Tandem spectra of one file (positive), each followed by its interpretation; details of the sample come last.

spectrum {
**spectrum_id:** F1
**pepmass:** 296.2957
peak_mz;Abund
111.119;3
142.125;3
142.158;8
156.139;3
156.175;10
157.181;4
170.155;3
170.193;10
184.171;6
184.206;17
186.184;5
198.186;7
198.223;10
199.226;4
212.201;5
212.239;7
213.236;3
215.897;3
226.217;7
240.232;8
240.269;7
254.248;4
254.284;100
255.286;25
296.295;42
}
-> Peaks explained: 254.284 C17H36N+, 184.206 C12H26N+, 156.175 C10H22N+. Ion C19H38NO+, likely [M+H]+ of C19H37NO; structure open. RT = 7.5 min.
Ranked candidates for C19H37NO [M+H]+: CCCCCCCCC=CCCCCCCCNC(C)=O (in silico), p=19%; something else, p=81%

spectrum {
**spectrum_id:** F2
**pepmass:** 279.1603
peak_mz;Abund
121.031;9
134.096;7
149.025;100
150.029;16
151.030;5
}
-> Formula candidates: C17H19N4+ (score 0.48, explains 68%). RT = 8.5 min

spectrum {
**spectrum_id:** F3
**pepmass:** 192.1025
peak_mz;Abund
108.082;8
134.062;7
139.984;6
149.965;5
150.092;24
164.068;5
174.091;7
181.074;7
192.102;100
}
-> The ion is C11H14NO2+. This scan alone may not settle the call. RT = 1.8 min

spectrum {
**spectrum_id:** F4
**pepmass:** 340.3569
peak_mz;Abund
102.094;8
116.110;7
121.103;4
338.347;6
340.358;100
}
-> Best ion formula, uncertain: C22H46NO+. The call may need more than this one scan. RT = 9.3 min

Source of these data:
Species: Capsicum annuum
Instrument: maXis
Material: dry fruit
Method: maXis QTOF, C18, positive mode
Study: 3D Nightshade MaXis
MassIVE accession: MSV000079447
